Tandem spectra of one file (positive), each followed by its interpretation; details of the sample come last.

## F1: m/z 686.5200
1) 81.0699,472 "C6H9+"
2) 95.0856,249 "C7H11+"
3) 97.1011,485 "C7H13+"
4) 109.1011,271 "C8H13+"
5) 123.1166,660 "C9H15+"
6) 125.0961,571 "C8H13O+"
7) 133.1009,257 "C10H13+"
8) 185.1534,999 "C11H21O2+"
9) 187.1322,320 "C10H19O3+"
10) 189.1118,342 "C9H17O4+"
11) 227.1277,908 "C12H19O4+"
12) 413.2540,571 "C22H37O7+"
13) 481.3872,351 "C29H53O5+"
14) 483.3667,296 "C28H51O6+"
What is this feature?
Tentative composition C38H72NO9+. Retention time: 507 s.

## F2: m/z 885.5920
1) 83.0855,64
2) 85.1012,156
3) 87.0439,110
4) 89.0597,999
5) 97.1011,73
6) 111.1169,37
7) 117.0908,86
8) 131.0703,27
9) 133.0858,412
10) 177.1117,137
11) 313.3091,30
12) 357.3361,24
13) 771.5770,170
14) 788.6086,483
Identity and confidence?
By mass alone: 133.0858 C6H13O3+, 117.0908 C6H13O2+, 97.1011 C7H13+, 89.0597 C4H9O2+, 87.0439 C4H7O2+, 85.1012 C6H13+, 83.0855 C6H11+. Commonly read as 133.0858 (polyethylene glycol unit), 89.0597 (polyethylene glycol unit), though other structures fit. Retention time: 485 s.

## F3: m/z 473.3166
1) 81.0701,114 "C6H9+"
2) 93.0697,68 "C7H9+"
3) 95.0854,122 "C7H11+"
4) 109.1012,69 "C8H13+"
5) 111.0804,67
6) 119.0851,108 "C9H11+"
7) 121.1009,66 "C9H13+"
8) 123.1166,83 "C9H15+"
9) 191.1038,134
10) 249.0673,458 "C13H14O3P+"
11) 305.1298,698 "C17H22O3P+"
12) 338.9861,62
13) 361.1927,999 "C21H30O3P+"
14) 417.2562,180 "C25H38O3P+ (loss of C4H8)"
Annotation?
Ion C29H46O3P+, likely [M+H]+ of C29H45O3P; structure open. Retention time: 500 s.
Candidates for C29H45O3P [M+H]+, with the chance of each: 25% CC(C)(C)c1ccc(OP(C)(=O)Oc2ccc(C(C)(C)C)cc2C(C)(C)C)c(C(C)(C)C)c1 | 14% bis(2,4-ditert-butylphenyl) methyl phosphite, COP(Oc1ccc(C(C)(C)C)cc1C(C)(C)C)Oc1ccc(C(C)(C)C)cc1C(C)(C)C | 11% Cc1cc(C(C)(C)C)c(OP(O)Oc2ccc(C(C)(C)C)cc2C(C)(C)C)c(C(C)(C)C)c1 | 50% something else

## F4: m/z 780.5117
1) 83.0857,49 "C6H11+"
2) 85.1012,181 "C6H13+"
3) 87.0441,84 "C4H7O2+"
4) 89.0597,999 "C4H9O2+"
5) 97.1012,80 "C7H13+"
6) 111.1168,38
7) 117.0908,74 "C6H13O2+"
8) 133.0858,450 "C6H13O3+"
9) 177.1120,142 "C8H17O4+"
10) 221.1382,28
11) 313.3096,56 "C20H41O2+"
12) 357.3362,41 "C22H45O3+"
13) 683.5299,179 "C36H75O11+ (loss of H3NO3S)"
14) 700.5561,213
What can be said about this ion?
Ion C36H78NO14S+, likely [M+NH4]+ of C36H74O14S; structure open. Retention time: 486 s.
Candidates for C36H74O14S [M+NH4]+, with the chance of each: 49% CCCCCCCCCCCCCCCCOCCOCCOCCOCCOCCOCCOCCOCCOCCOCCOS(=O)(=O)O | 51% something else

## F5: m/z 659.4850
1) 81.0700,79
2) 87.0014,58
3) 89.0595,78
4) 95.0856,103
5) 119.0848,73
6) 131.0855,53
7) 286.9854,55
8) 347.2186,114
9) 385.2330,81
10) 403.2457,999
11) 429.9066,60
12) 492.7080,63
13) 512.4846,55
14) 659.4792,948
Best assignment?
By mass alone: 131.0855 C10H11+, 119.0848 C9H11+, 95.0856 C7H11+, 89.0595 C4H9O2+, 81.0700 C6H9+. Retention time: 510 s.

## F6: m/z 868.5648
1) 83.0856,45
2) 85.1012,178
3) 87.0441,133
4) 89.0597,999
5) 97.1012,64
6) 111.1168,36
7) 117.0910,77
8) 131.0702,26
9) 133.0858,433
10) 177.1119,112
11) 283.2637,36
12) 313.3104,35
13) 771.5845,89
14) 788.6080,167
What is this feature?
Mass differences fit SO3 to 788.6080. By mass alone: 133.0858 C6H13O3+, 117.0910 C6H13O2+, 97.1012 C7H13+, 89.0597 C4H9O2+, 87.0441 C4H7O2+, 85.1012 C6H13+. Commonly read as 133.0858 (polyethylene glycol unit), 89.0597 (polyethylene glycol unit), though other structures fit. Retention time: 489 s.

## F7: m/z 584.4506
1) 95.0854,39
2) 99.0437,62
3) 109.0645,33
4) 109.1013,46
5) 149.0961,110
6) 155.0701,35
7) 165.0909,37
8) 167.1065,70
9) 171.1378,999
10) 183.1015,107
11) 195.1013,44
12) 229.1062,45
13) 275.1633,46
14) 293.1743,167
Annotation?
Tentative formulas, best first: C33H62NO7+, score 0.78. Under C33H62NO7+: fragment formulas: 293.1743 C17H25O4+, 275.1633 C17H23O3+, 229.1062 C11H17O5+, 195.1013 C11H15O3+, 183.1015 C10H15O3+, 171.1378 C10H19O2+, 167.1065 C10H15O2+, 149.0961 C10H13O+, 109.1013 C8H13+, 99.0437 C5H7O2+. Retention time: 498 s.

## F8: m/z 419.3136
1) 78.9261,63
2) 81.0701,78 "C6H9+"
3) 85.1014,303 "C6H13+"
4) 134.0129,54
5) 149.0234,999 "C8H5O3+"
6) 207.9157,59
7) 238.1623,63
Annotation?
Tentatively Diisononyl phthalate, CC(C)CCCCCCOC(=O)c1ccccc1C(=O)OCCCCCCC(C)C or a related isomer (C26H42O4, [M+H]+). Retention time: 516 s.
Candidates for C26H42O4 [M+H]+, with the chance of each: 51% Diisononyl phthalate, CC(C)CCCCCCOC(=O)c1ccccc1C(=O)OCCCCCCC(C)C | 6% Bis(3,5,5-trimethylhexyl) phthalate, CC(CCOC(=O)c1ccccc1C(=O)OCCC(C)CC(C)(C)C)CC(C)(C)C | 5% Dinonyl phthalate, CCCCCCCCCOC(=O)c1ccccc1C(=O)OCCCCCCCCC | 38% something else

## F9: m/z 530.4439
1) 81.0699,189 "C6H9+"
2) 85.0649,158 "C5H9O+"
3) 95.0856,77 "C7H11+"
4) 105.0697,103 "C8H9+"
5) 107.0855,84 "C8H11+"
6) 135.0802,88 "C9H11O+"
7) 147.1168,144 "C11H15+"
8) 149.0962,258 "C10H13O+"
9) 151.1117,140 "C10H15O+"
10) 165.1273,82 "C11H17O+"
11) 167.1068,100 "C10H15O2+"
12) 175.1116,260 "C12H15O+"
13) 193.1219,999 "C12H17O2+"
14) 449.3627,83 "C28H49O4+ (loss of C2H11NO2)"
Annotation?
Ion C30H60NO6+, likely [M+NH4]+ of C30H56O6; structure open. Retention time: 517 s.

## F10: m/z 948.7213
1) 83.0858,56 "C6H11+"
2) 85.1012,182 "C6H13+"
3) 87.0441,141 "C4H7O2+"
4) 89.0597,999 "C4H9O2+"
5) 97.1010,75 "C7H13+"
6) 107.0705,49 "C4H11O3+"
7) 117.0907,86 "C6H13O2+"
8) 133.0856,405 "C6H13O3+"
9) 177.1122,84 "C8H17O4+"
10) 279.2440,39
11) 477.3692,41
What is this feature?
Ion C48H102NO16+, likely [M+NH4]+ of C48H98O16; structure open. Retention time: 495 s.
Candidates for C48H98O16 [M+NH4]+, with the chance of each: 48% CCCCCCCCCCCCCCCCCCOCCOCCOCCOCCOCCOCCOCCOCCOCCOCCOCCOCCOCCOCCOCCO | 52% something else

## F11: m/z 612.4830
1) 99.0441,201 "C5H7O2+"
2) 107.0854,181 "C8H11+"
3) 109.1011,208 "C8H13+"
4) 125.0958,155 "C8H13O+"
5) 137.0960,203 "C9H13O+"
6) 139.0752,165 "C8H11O2+"
7) 149.0960,999 "C10H13O+"
8) 165.0911,175 "C10H13O2+"
9) 167.1067,701 "C10H15O2+"
10) 183.1018,263 "C10H15O3+"
11) 195.1014,413 "C11H15O3+"
12) 275.1640,484 "C17H23O3+"
13) 293.1747,890 "C17H25O4+"
14) 577.4454,438 "C35H61O6+ (loss of H2O + NH3)"
Best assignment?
Tentative composition C35H66NO7+. Retention time: 520 s.

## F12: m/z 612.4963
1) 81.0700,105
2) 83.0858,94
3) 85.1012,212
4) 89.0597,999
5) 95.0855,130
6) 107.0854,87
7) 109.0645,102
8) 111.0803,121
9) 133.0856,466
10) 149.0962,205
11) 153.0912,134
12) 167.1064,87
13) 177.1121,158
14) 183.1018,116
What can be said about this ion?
By mass alone: 153.0912 C9H13O2+, 149.0962 C10H13O+, 133.0856 C6H13O3+, 111.0803 C7H11O+, 109.0645 C7H9O+, 107.0854 C8H11+, 95.0855 C7H11+, 89.0597 C4H9O2+, 85.1012 C6H13+, 83.0858 C6H11+, 81.0700 C6H9+. Commonly read as 133.0856 (polyethylene glycol unit), 89.0597 (polyethylene glycol unit), though other structures fit. Retention time: 502 s.

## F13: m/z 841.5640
1) 81.0701,48 "C6H9+"
2) 83.0857,49 "C6H11+"
3) 85.1012,199 "C6H13+"
4) 87.0439,105 "C4H7O2+"
5) 89.0597,999 "C4H9O2+"
6) 97.1012,75 "C7H13+"
7) 117.0908,85 "C6H13O2+"
8) 133.0858,546 "C6H13O3+"
9) 177.1116,146 "C8H17O4+"
10) 313.3093,43 "C20H41O2+"
11) 479.2267,45
12) 503.3065,63 "C22H47O12+"
13) 727.5531,231
14) 744.5812,625
What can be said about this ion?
Tentative composition C38H85N2O15S+. Another ion of the same compound would help confirm this. Retention time: 482 s.

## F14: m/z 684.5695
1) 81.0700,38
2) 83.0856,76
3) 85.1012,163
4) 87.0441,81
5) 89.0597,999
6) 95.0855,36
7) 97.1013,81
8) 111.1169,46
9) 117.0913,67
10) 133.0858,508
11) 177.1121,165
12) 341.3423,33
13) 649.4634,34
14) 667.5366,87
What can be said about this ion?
By mass alone: 133.0858 C6H13O3+, 117.0913 C6H13O2+, 97.1013 C7H13+, 89.0597 C4H9O2+, 87.0441 C4H7O2+, 85.1012 C6H13+, 83.0856 C6H11+. Commonly read as 133.0858 (polyethylene glycol unit), 89.0597 (polyethylene glycol unit), though other structures fit. Retention time: 503 s.

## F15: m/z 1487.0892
1) 81.0700,87 "C6H9+"
2) 87.0442,269 "C4H7O2+"
3) 97.0648,171 "C6H9O+"
4) 99.0802,295 "C6H11O+"
5) 101.0960,114 "C6H13O+"
6) 115.0753,460 "C6H11O2+"
7) 117.0908,999 "C6H13O2+"
8) 157.1223,145 "C9H17O2+"
9) 159.1379,101 "C9H19O2+"
10) 175.1326,394 "C9H19O3+"
11) 222.0058,37
12) 233.1743,123 "C12H25O4+"
13) 447.3445,68
14) 731.3177,41
What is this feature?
Ion C75H156NO26+, likely [M+NH4]+ of C75H152O26; structure open. Retention time: 505 s.
Candidates for C75H152O26 [M+NH4]+, with the chance of each: 49% CC(O)COC(C)COC(C)COC(C)COC(C)COC(C)COC(C)COC(C)COC(C)COC(C)COC(C)COC(C)COC(C)COC(C)COC(C)COC(C)COC(C)COC(C)COC(C)COC(C)COC(C)COC(C)COC(C)COC(C)COC(C)CO | 51% something else

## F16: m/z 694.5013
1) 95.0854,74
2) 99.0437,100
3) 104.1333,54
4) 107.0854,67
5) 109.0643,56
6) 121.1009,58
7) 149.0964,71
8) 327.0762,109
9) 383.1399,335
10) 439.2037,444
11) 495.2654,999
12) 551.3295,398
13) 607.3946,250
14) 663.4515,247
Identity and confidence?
By mass alone: 149.0964 C10H13O+, 121.1009 C9H13+, 107.0854 C8H11+, 95.0854 C7H11+. Retention time: 520 s.

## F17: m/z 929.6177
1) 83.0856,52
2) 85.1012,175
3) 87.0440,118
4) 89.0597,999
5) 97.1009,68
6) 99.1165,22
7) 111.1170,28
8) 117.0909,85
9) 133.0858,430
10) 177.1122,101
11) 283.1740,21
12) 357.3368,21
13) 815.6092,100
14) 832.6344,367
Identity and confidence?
By mass alone: 133.0858 C6H13O3+, 117.0909 C6H13O2+, 97.1009 C7H13+, 89.0597 C4H9O2+, 87.0440 C4H7O2+, 85.1012 C6H13+, 83.0856 C6H11+. Commonly read as 133.0858 (polyethylene glycol unit), 89.0597 (polyethylene glycol unit), though other structures fit. Retention time: 487 s.

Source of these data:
Species named by the depositors: Homo sapiens
Instrument: Q Exactive
Study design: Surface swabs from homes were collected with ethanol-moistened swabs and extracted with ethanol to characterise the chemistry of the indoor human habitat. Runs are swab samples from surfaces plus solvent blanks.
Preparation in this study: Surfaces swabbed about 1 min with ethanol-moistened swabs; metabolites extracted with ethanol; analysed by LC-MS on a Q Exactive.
Setting: house
Material: surface swab
Extract: ethanol
Project: Homechem LCMS data
